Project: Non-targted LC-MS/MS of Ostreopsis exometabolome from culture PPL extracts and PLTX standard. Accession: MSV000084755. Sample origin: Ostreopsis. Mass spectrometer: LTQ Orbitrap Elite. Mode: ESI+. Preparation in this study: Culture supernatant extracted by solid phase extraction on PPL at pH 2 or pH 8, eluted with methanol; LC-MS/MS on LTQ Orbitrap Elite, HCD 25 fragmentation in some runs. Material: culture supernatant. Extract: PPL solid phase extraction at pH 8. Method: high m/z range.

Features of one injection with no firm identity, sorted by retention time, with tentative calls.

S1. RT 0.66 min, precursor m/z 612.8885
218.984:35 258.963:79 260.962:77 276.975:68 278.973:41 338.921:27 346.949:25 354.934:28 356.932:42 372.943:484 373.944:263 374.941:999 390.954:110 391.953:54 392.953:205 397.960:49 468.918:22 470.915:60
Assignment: Reads as inorganic or metal-containing ion.

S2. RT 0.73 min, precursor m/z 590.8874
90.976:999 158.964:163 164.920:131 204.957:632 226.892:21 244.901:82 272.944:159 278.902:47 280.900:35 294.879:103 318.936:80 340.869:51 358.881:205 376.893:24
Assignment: Reads as inorganic or metal-containing ion.

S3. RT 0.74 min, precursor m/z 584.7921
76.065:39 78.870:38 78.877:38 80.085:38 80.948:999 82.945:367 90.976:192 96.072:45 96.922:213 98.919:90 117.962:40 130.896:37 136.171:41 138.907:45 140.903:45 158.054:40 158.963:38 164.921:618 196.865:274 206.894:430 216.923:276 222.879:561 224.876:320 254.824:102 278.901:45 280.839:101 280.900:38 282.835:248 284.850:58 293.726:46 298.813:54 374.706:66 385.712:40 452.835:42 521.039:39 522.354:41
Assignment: Reads as inorganic or metal-containing ion.

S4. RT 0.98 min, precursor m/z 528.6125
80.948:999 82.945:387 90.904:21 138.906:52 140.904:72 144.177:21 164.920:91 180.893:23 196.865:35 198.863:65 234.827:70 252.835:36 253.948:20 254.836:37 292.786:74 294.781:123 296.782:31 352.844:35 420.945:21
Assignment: Reads as inorganic or metal-containing ion.

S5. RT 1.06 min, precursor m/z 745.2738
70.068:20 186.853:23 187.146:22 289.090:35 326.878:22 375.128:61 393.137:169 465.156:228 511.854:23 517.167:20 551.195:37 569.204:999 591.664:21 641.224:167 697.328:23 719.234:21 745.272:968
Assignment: Candidate ion formulas, none certain: C28H50NaO21+ (score 0.43, explains 66%); C39H47NaO11P+ (score 0.20, explains 72%).

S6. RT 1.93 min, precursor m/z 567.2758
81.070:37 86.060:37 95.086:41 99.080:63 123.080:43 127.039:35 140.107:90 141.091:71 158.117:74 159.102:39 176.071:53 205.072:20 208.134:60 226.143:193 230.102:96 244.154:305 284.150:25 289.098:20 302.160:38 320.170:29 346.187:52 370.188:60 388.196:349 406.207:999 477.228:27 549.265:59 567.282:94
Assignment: Candidate ion formulas, none certain: C24H43N2O13+ (score 0.54, explains 100%). Top candidate: [M+H]+ of C24H42N2O13. Under C24H43N2O13+: assigned ions: 549.265 C24H41N2O12+, 406.207 C18H32NO9+, 388.196 C18H30NO8+, 346.187 C16H28NO7+, 244.154 C12H22NO4+, 230.102 C10H16NO5+, 226.143 C12H20NO3+, 208.134 C12H18NO2+, 176.071 C10H10NO2+, 158.117 C8H16NO2+, 141.091 C8H13O2+, 140.107 C8H14NO+, 123.080 C8H11O+, 99.080 C6H11O+, 95.086 C7H11+.

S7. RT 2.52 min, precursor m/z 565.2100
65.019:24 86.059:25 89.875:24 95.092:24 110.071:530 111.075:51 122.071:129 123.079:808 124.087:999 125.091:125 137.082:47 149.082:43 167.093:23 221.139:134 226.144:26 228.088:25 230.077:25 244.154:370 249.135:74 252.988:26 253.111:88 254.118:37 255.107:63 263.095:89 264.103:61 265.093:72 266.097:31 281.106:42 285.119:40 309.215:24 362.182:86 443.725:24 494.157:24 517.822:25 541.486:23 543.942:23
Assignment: Low-mass fragments fit 122.071 C6H8N3+, 110.071 C5H8N3+. Commonly read as 110.071 (histidine immonium), though other structures fit.

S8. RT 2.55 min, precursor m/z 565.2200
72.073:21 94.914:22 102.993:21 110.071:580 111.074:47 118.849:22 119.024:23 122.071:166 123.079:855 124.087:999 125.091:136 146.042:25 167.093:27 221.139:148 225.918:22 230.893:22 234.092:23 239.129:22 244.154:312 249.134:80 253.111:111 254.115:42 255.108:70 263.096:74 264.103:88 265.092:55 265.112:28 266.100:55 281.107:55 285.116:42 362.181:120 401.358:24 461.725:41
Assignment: Low-mass fragments fit 122.071 C6H8N3+, 110.071 C5H8N3+. Commonly read as 110.071 (histidine immonium), though other structures fit.

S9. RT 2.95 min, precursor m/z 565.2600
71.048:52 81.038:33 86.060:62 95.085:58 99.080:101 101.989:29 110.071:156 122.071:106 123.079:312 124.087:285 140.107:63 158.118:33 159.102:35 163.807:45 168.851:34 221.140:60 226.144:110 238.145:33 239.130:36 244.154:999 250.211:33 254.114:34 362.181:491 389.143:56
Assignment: Precursor loses C8H13NO5 to 362.181. Low-mass fragments fit 122.071 C6H8N3+, 110.071 C5H8N3+, 99.080 C6H11O+, 95.085 C7H11+, 86.060 C4H8NO+. Commonly read as 110.071 (histidine immonium), though other structures fit.

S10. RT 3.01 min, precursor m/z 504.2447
64.884:30 71.018:31 78.889:26 84.006:30 86.096:70[C5H12N+] 89.885:34 103.039:123[C4H7O3+] 104.107:999[C5H14NO+] 122.072:76 127.121:33 132.102:291[C6H14NO2+] 153.192:31 175.938:30 207.088:76 207.981:31 230.242:33 237.251:28 241.261:32 254.319:29 281.183:34 341.147:103[C16H23NO7+•] 349.731:33 358.147:110 368.024:28 385.990:37 415.776:32 486.234:159[C23H36NO10+ (H2O lost)] 491.719:47
Assignment: Ion formula probably C23H38NO11+.

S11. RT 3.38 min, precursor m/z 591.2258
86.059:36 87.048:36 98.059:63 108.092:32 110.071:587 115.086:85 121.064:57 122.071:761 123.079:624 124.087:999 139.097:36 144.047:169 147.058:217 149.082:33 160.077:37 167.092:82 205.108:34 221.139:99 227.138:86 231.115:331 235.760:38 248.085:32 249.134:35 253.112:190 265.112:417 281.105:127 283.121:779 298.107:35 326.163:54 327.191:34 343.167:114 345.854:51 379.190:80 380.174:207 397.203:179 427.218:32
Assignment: Low-mass fragments fit 124.087 C6H10N3+, 122.071 C6H8N3+, 115.086 C5H11N2O+, 110.071 C5H8N3+. Commonly read as 110.071 (histidine immonium), though other structures fit.

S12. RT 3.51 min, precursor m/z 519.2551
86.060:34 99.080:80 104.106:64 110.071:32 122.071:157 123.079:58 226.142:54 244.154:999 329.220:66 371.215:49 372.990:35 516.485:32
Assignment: Low-mass fragments fit 122.071 C6H8N3+, 104.106 C5H14NO+.

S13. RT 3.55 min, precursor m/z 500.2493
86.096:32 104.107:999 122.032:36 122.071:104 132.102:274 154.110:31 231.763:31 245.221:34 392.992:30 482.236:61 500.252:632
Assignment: Low-mass fragments fit 132.102 C6H14NO2+, 122.071 C6H8N3+, 104.107 C5H14NO+. Commonly read as 104.107 (choline), though other structures fit.

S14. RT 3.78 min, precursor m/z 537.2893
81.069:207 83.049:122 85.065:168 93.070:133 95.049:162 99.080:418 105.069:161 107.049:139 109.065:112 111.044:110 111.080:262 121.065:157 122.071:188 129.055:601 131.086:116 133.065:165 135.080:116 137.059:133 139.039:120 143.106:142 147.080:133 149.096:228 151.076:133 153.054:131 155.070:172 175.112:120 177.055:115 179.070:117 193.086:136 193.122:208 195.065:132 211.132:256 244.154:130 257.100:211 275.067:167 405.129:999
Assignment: Low-mass fragments fit 155.070 C8H11O3+, 151.076 C9H11O2+, 139.039 C7H7O3+, 135.080 C9H11O+, 131.086 C10H11+, 129.055 C6H9O3+, 122.071 C6H8N3+, 121.065 C8H9O+, 111.080 C7H11O+, 111.044 C6H7O2+, 109.065 C7H9O+, 107.049 C7H7O+, 105.069 C8H9+, 99.080 C6H11O+, 93.070 C7H9+, 85.065 C5H9O+, 83.049 C5H7O+, 81.069 C6H9+.

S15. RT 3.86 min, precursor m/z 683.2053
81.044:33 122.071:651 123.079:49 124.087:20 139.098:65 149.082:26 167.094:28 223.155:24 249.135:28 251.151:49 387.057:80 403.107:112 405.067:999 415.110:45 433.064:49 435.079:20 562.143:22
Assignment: Low-mass fragments fit 139.098 C6H11N4+, 122.071 C6H8N3+.
